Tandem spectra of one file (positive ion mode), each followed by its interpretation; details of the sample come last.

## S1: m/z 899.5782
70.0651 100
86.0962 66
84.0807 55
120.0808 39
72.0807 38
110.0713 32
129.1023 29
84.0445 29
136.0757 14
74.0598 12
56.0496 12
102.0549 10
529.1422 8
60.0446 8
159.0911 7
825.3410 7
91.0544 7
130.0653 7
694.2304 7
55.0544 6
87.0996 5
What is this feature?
Low-mass fragments fit 159.0911 C10H11N2+, 136.0757 C8H10NO+, 130.0653 C9H8N+, 110.0713 C5H8N3+, 102.0549 C4H8NO2+, 91.0544 C7H7+, 86.0962 C5H12N+, 84.0807 C5H10N+, 84.0445 C4H6NO+, 74.0598 C3H8NO+, 72.0807 C4H10N+, 70.0651 C4H8N+, 60.0446 C2H6NO+, 56.0496 C3H6N+, 55.0544 C4H7+. Often a marker: 110.0713 (histidine immonium), 86.0962 (leucine or isoleucine immonium), 84.0807 (lysine or pipecolate immonium); isomers are possible. Retention 5.5 min.

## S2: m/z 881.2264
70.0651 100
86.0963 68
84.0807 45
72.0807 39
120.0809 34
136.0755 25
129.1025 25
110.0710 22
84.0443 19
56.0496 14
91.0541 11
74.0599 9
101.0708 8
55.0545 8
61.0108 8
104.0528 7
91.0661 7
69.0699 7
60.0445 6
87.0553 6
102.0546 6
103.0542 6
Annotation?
Low-mass fragments fit 136.0755 C8H10NO+, 110.0710 C5H8N3+, 103.0542 C8H7+, 102.0546 C4H8NO2+, 101.0708 C4H9N2O+, 91.0541 C7H7+, 87.0553 C3H7N2O+, 86.0963 C5H12N+, 84.0807 C5H10N+, 84.0443 C4H6NO+, 74.0599 C3H8NO+, 72.0807 C4H10N+, 70.0651 C4H8N+, 69.0699 C5H9+, 60.0445 C2H6NO+, 56.0496 C3H6N+, 55.0545 C4H7+. Often a marker: 136.0755 (tyrosine immonium), 110.0710 (histidine immonium), 86.0963 (leucine or isoleucine immonium); isomers are possible. Retention 5.6 min.

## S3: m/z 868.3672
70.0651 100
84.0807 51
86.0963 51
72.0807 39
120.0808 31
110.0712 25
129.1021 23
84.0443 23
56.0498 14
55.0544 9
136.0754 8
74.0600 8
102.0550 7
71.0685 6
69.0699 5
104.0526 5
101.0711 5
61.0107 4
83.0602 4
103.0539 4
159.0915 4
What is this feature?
Low-mass fragments fit 136.0754 C8H10NO+, 110.0712 C5H8N3+, 102.0550 C4H8NO2+, 101.0711 C4H9N2O+, 86.0963 C5H12N+, 84.0807 C5H10N+, 84.0443 C4H6NO+, 74.0600 C3H8NO+, 72.0807 C4H10N+, 70.0651 C4H8N+, 69.0699 C5H9+, 56.0498 C3H6N+, 55.0544 C4H7+. Often a marker: 110.0712 (histidine immonium), 86.0963 (leucine or isoleucine immonium), 84.0807 (lysine or pipecolate immonium); isomers are possible. Retention 5.5 min.

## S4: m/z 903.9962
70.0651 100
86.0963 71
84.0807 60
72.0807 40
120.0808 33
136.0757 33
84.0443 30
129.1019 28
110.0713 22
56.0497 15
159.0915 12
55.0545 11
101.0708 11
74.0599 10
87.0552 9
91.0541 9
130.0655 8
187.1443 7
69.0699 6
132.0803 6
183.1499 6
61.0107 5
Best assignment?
Low-mass fragments fit 159.0915 C10H11N2+, 136.0757 C8H10NO+, 132.0803 C9H10N+, 130.0655 C9H8N+, 110.0713 C5H8N3+, 101.0708 C4H9N2O+, 91.0541 C7H7+, 87.0552 C3H7N2O+, 86.0963 C5H12N+, 84.0807 C5H10N+, 84.0443 C4H6NO+, 74.0599 C3H8NO+, 72.0807 C4H10N+, 70.0651 C4H8N+, 69.0699 C5H9+, 56.0497 C3H6N+, 55.0545 C4H7+. Often a marker: 136.0757 (tyrosine immonium), 110.0713 (histidine immonium), 86.0963 (leucine or isoleucine immonium); isomers are possible. Retention 5.5 min.

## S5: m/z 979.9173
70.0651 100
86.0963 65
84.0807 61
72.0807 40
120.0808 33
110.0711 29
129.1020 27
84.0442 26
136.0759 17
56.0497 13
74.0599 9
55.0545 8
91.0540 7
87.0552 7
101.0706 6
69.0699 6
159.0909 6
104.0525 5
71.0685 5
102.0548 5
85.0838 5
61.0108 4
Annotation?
Low-mass fragments fit 159.0909 C10H11N2+, 136.0759 C8H10NO+, 110.0711 C5H8N3+, 101.0706 C4H9N2O+, 91.0540 C7H7+, 87.0552 C3H7N2O+, 86.0963 C5H12N+, 84.0807 C5H10N+, 84.0442 C4H6NO+, 74.0599 C3H8NO+, 72.0807 C4H10N+, 70.0651 C4H8N+, 69.0699 C5H9+, 56.0497 C3H6N+, 55.0545 C4H7+. Often a marker: 136.0759 (tyrosine immonium), 110.0711 (histidine immonium), 86.0963 (leucine or isoleucine immonium); isomers are possible. Retention 5.5 min.

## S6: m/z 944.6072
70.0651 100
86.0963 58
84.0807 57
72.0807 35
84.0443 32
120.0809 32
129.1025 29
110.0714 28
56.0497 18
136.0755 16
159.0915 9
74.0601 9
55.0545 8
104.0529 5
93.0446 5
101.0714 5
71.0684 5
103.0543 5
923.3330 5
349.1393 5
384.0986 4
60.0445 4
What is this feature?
Low-mass fragments fit 159.0915 C10H11N2+, 136.0755 C8H10NO+, 110.0714 C5H8N3+, 93.0446 C5H5N2+, 86.0963 C5H12N+, 84.0807 C5H10N+, 84.0443 C4H6NO+, 74.0601 C3H8NO+, 72.0807 C4H10N+, 70.0651 C4H8N+, 56.0497 C3H6N+, 55.0545 C4H7+. Often a marker: 136.0755 (tyrosine immonium), 110.0714 (histidine immonium), 86.0963 (leucine or isoleucine immonium); isomers are possible. Retention 5.4 min.

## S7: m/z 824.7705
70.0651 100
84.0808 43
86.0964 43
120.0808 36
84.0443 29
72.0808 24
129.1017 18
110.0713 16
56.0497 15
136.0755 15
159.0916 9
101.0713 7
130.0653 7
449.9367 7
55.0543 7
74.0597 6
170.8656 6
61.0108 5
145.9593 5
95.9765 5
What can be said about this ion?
Low-mass fragments fit 159.0916 C10H11N2+, 136.0755 C8H10NO+, 130.0653 C9H8N+, 110.0713 C5H8N3+, 101.0713 C4H9N2O+, 86.0964 C5H12N+, 84.0808 C5H10N+, 84.0443 C4H6NO+, 74.0597 C3H8NO+, 72.0808 C4H10N+, 70.0651 C4H8N+, 56.0497 C3H6N+, 55.0543 C4H7+. Often a marker: 110.0713 (histidine immonium), 86.0964 (leucine or isoleucine immonium), 84.0808 (lysine or pipecolate immonium); isomers are possible. Retention 5.4 min.

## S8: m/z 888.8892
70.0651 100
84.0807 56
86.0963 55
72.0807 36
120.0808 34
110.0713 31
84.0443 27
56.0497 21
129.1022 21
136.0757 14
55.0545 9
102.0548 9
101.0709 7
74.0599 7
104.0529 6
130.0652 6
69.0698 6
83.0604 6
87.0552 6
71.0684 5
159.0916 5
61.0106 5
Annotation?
Low-mass fragments fit 159.0916 C10H11N2+, 136.0757 C8H10NO+, 130.0652 C9H8N+, 110.0713 C5H8N3+, 102.0548 C4H8NO2+, 101.0709 C4H9N2O+, 87.0552 C3H7N2O+, 86.0963 C5H12N+, 84.0807 C5H10N+, 84.0443 C4H6NO+, 83.0604 C4H7N2+, 74.0599 C3H8NO+, 72.0807 C4H10N+, 70.0651 C4H8N+, 69.0698 C5H9+, 56.0497 C3H6N+, 55.0545 C4H7+. Often a marker: 110.0713 (histidine immonium), 86.0963 (leucine or isoleucine immonium), 84.0807 (lysine or pipecolate immonium); isomers are possible. Retention 5.6 min.

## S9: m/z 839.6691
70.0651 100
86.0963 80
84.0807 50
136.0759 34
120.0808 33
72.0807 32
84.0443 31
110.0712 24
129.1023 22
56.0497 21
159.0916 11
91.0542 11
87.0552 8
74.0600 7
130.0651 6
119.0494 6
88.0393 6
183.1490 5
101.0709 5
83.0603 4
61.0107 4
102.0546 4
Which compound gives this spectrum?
Low-mass fragments fit 159.0916 C10H11N2+, 136.0759 C8H10NO+, 130.0651 C9H8N+, 110.0712 C5H8N3+, 101.0709 C4H9N2O+, 91.0542 C7H7+, 88.0393 C3H6NO2+, 87.0552 C3H7N2O+, 86.0963 C5H12N+, 84.0807 C5H10N+, 84.0443 C4H6NO+, 74.0600 C3H8NO+, 72.0807 C4H10N+, 70.0651 C4H8N+, 56.0497 C3H6N+. Often a marker: 136.0759 (tyrosine immonium), 110.0712 (histidine immonium), 86.0963 (leucine or isoleucine immonium); isomers are possible. Retention 5.5 min.

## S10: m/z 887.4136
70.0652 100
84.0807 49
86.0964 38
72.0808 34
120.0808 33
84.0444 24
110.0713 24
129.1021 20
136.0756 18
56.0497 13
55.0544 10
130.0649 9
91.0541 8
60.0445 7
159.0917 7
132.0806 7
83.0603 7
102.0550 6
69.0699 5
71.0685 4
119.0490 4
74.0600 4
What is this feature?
Low-mass fragments fit 159.0917 C10H11N2+, 136.0756 C8H10NO+, 132.0806 C9H10N+, 130.0649 C9H8N+, 110.0713 C5H8N3+, 102.0550 C4H8NO2+, 91.0541 C7H7+, 86.0964 C5H12N+, 84.0807 C5H10N+, 84.0444 C4H6NO+, 83.0603 C4H7N2+, 72.0808 C4H10N+, 70.0652 C4H8N+, 60.0445 C2H6NO+, 56.0497 C3H6N+, 55.0544 C4H7+. Often a marker: 136.0756 (tyrosine immonium), 110.0713 (histidine immonium), 86.0964 (leucine or isoleucine immonium); isomers are possible. Retention 5.5 min.

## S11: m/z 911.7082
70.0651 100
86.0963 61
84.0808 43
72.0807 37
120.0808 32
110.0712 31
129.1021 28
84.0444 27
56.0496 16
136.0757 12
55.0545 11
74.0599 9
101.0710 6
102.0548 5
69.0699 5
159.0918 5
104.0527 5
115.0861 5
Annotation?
Low-mass fragments fit 136.0757 C8H10NO+, 110.0712 C5H8N3+, 102.0548 C4H8NO2+, 101.0710 C4H9N2O+, 86.0963 C5H12N+, 84.0808 C5H10N+, 84.0444 C4H6NO+, 74.0599 C3H8NO+, 72.0807 C4H10N+, 70.0651 C4H8N+, 56.0496 C3H6N+, 55.0545 C4H7+. Often a marker: 110.0712 (histidine immonium), 86.0963 (leucine or isoleucine immonium), 84.0808 (lysine or pipecolate immonium); isomers are possible. Retention 5.4 min.

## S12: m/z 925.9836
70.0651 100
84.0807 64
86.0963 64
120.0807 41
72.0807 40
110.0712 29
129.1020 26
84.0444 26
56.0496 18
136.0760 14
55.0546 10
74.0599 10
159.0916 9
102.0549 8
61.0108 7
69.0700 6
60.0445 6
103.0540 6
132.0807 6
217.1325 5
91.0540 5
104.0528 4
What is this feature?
Low-mass fragments fit 159.0916 C10H11N2+, 136.0760 C8H10NO+, 132.0807 C9H10N+, 110.0712 C5H8N3+, 103.0540 C8H7+, 102.0549 C4H8NO2+, 86.0963 C5H12N+, 84.0807 C5H10N+, 84.0444 C4H6NO+, 74.0599 C3H8NO+, 72.0807 C4H10N+, 70.0651 C4H8N+, 69.0700 C5H9+, 60.0445 C2H6NO+, 56.0496 C3H6N+, 55.0546 C4H7+. Often a marker: 110.0712 (histidine immonium), 86.0963 (leucine or isoleucine immonium), 84.0807 (lysine or pipecolate immonium); isomers are possible. Retention 5.6 min.

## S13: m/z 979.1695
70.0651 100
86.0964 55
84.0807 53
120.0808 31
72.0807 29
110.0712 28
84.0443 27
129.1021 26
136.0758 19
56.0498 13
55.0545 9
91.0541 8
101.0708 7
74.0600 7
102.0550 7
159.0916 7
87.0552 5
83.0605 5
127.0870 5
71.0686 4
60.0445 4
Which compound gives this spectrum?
Low-mass fragments fit 159.0916 C10H11N2+, 136.0758 C8H10NO+, 110.0712 C5H8N3+, 102.0550 C4H8NO2+, 101.0708 C4H9N2O+, 91.0541 C7H7+, 87.0552 C3H7N2O+, 86.0964 C5H12N+, 84.0807 C5H10N+, 84.0443 C4H6NO+, 74.0600 C3H8NO+, 72.0807 C4H10N+, 70.0651 C4H8N+, 56.0498 C3H6N+, 55.0545 C4H7+. Often a marker: 136.0758 (tyrosine immonium), 110.0712 (histidine immonium), 86.0964 (leucine or isoleucine immonium); isomers are possible. Retention 5.5 min.

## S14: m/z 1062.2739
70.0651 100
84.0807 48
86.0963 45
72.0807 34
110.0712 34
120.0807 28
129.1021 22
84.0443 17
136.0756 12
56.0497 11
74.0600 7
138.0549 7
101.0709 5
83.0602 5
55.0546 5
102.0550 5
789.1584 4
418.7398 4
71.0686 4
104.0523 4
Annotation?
Low-mass fragments fit 138.0549 C7H8NO2+, 136.0756 C8H10NO+, 110.0712 C5H8N3+, 101.0709 C4H9N2O+, 86.0963 C5H12N+, 84.0807 C5H10N+, 84.0443 C4H6NO+, 74.0600 C3H8NO+, 72.0807 C4H10N+, 70.0651 C4H8N+, 56.0497 C3H6N+. Often a marker: 110.0712 (histidine immonium), 86.0963 (leucine or isoleucine immonium), 84.0807 (lysine or pipecolate immonium); isomers are possible. Retention 5.4 min.

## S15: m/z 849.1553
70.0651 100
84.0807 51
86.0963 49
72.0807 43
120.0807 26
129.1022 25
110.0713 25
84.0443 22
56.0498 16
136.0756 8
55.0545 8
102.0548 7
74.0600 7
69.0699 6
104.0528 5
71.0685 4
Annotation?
Low-mass fragments fit 136.0756 C8H10NO+, 110.0713 C5H8N3+, 102.0548 C4H8NO2+, 86.0963 C5H12N+, 84.0807 C5H10N+, 84.0443 C4H6NO+, 74.0600 C3H8NO+, 72.0807 C4H10N+, 70.0651 C4H8N+, 69.0699 C5H9+, 56.0498 C3H6N+, 55.0545 C4H7+. Often a marker: 110.0713 (histidine immonium), 86.0963 (leucine or isoleucine immonium), 84.0807 (lysine or pipecolate immonium); isomers are possible. Retention 5.4 min.

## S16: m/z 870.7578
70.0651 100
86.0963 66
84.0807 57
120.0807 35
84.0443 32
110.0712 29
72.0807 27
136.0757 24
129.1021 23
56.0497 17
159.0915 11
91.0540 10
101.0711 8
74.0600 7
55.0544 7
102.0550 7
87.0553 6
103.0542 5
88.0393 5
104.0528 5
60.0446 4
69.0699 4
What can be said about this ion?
Low-mass fragments fit 159.0915 C10H11N2+, 136.0757 C8H10NO+, 110.0712 C5H8N3+, 102.0550 C4H8NO2+, 101.0711 C4H9N2O+, 91.0540 C7H7+, 87.0553 C3H7N2O+, 86.0963 C5H12N+, 84.0807 C5H10N+, 84.0443 C4H6NO+, 74.0600 C3H8NO+, 72.0807 C4H10N+, 70.0651 C4H8N+, 56.0497 C3H6N+, 55.0544 C4H7+. Often a marker: 136.0757 (tyrosine immonium), 110.0712 (histidine immonium), 86.0963 (leucine or isoleucine immonium); isomers are possible. Retention 5.4 min.

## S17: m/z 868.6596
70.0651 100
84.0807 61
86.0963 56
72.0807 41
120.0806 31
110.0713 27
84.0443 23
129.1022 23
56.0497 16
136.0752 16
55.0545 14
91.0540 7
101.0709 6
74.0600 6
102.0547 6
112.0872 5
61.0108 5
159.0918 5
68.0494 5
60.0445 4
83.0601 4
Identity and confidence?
Low-mass fragments fit 110.0713 C5H8N3+, 102.0547 C4H8NO2+, 101.0709 C4H9N2O+, 91.0540 C7H7+, 86.0963 C5H12N+, 84.0807 C5H10N+, 84.0443 C4H6NO+, 74.0600 C3H8NO+, 72.0807 C4H10N+, 70.0651 C4H8N+, 56.0497 C3H6N+, 55.0545 C4H7+. Often a marker: 110.0713 (histidine immonium), 86.0963 (leucine or isoleucine immonium), 84.0807 (lysine or pipecolate immonium); isomers are possible. Retention 5.6 min.

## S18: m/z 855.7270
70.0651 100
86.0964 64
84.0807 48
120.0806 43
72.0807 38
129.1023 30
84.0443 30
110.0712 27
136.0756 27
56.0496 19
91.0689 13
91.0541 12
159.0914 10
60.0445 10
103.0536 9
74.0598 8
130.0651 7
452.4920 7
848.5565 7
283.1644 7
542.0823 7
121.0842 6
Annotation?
Low-mass fragments fit 159.0914 C10H11N2+, 136.0756 C8H10NO+, 130.0651 C9H8N+, 110.0712 C5H8N3+, 103.0536 C8H7+, 91.0541 C7H7+, 86.0964 C5H12N+, 84.0807 C5H10N+, 84.0443 C4H6NO+, 74.0598 C3H8NO+, 72.0807 C4H10N+, 70.0651 C4H8N+, 60.0445 C2H6NO+, 56.0496 C3H6N+. Often a marker: 136.0756 (tyrosine immonium), 110.0712 (histidine immonium), 86.0964 (leucine or isoleucine immonium); isomers are possible. Retention 5.5 min.

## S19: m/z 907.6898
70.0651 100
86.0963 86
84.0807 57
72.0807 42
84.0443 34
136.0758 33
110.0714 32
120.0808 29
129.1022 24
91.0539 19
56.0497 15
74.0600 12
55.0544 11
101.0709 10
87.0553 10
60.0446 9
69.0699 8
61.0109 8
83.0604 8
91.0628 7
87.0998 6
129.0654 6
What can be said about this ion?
Low-mass fragments fit 136.0758 C8H10NO+, 129.0654 C5H9N2O2+, 110.0714 C5H8N3+, 101.0709 C4H9N2O+, 91.0539 C7H7+, 87.0553 C3H7N2O+, 86.0963 C5H12N+, 84.0807 C5H10N+, 84.0443 C4H6NO+, 83.0604 C4H7N2+, 74.0600 C3H8NO+, 72.0807 C4H10N+, 70.0651 C4H8N+, 69.0699 C5H9+, 60.0446 C2H6NO+, 56.0497 C3H6N+, 55.0544 C4H7+. Often a marker: 136.0758 (tyrosine immonium), 110.0714 (histidine immonium), 91.0539 (benzyl or tropylium); isomers are possible. Retention 5.6 min.

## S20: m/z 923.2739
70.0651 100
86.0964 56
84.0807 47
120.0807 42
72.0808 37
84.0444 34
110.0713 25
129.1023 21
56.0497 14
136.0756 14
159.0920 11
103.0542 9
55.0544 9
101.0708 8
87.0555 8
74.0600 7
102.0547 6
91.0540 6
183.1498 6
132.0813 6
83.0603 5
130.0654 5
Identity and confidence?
Low-mass fragments fit 159.0920 C10H11N2+, 136.0756 C8H10NO+, 132.0813 C9H10N+, 110.0713 C5H8N3+, 103.0542 C8H7+, 102.0547 C4H8NO2+, 101.0708 C4H9N2O+, 91.0540 C7H7+, 87.0555 C3H7N2O+, 86.0964 C5H12N+, 84.0807 C5H10N+, 84.0444 C4H6NO+, 83.0603 C4H7N2+, 74.0600 C3H8NO+, 72.0808 C4H10N+, 70.0651 C4H8N+, 56.0497 C3H6N+, 55.0544 C4H7+. Often a marker: 110.0713 (histidine immonium), 86.0964 (leucine or isoleucine immonium), 84.0807 (lysine or pipecolate immonium); isomers are possible. Retention 5.4 min.

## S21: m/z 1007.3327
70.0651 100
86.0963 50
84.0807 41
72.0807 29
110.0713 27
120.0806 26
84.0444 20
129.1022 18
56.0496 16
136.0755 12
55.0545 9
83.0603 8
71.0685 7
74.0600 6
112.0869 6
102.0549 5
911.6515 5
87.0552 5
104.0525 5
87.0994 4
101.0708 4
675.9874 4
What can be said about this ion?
Low-mass fragments fit 136.0755 C8H10NO+, 112.0869 C5H10N3+, 110.0713 C5H8N3+, 102.0549 C4H8NO2+, 86.0963 C5H12N+, 84.0807 C5H10N+, 84.0444 C4H6NO+, 83.0603 C4H7N2+, 74.0600 C3H8NO+, 72.0807 C4H10N+, 70.0651 C4H8N+, 56.0496 C3H6N+, 55.0545 C4H7+. Often a marker: 110.0713 (histidine immonium), 86.0963 (leucine or isoleucine immonium), 84.0807 (lysine or pipecolate immonium); isomers are possible. Retention 5.5 min.

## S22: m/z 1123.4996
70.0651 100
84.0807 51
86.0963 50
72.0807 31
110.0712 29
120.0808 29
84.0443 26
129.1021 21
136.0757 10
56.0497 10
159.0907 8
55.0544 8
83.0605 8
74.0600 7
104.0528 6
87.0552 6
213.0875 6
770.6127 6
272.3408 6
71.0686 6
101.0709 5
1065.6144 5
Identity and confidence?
Low-mass fragments fit 136.0757 C8H10NO+, 110.0712 C5H8N3+, 101.0709 C4H9N2O+, 87.0552 C3H7N2O+, 86.0963 C5H12N+, 84.0807 C5H10N+, 84.0443 C4H6NO+, 83.0605 C4H7N2+, 74.0600 C3H8NO+, 72.0807 C4H10N+, 70.0651 C4H8N+, 56.0497 C3H6N+, 55.0544 C4H7+. Often a marker: 110.0712 (histidine immonium), 86.0963 (leucine or isoleucine immonium), 84.0807 (lysine or pipecolate immonium); isomers are possible. Retention 5.5 min.

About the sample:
Organism or sample type: Mus musculus
Acquired on: Q Exactive
Preparation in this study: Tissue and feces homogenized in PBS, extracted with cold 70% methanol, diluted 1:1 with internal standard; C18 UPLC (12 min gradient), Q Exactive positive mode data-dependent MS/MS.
This injection: genotype: wild type; extract: 70% methanol; material: liver
Project: BAAT knockout mouse metabolome
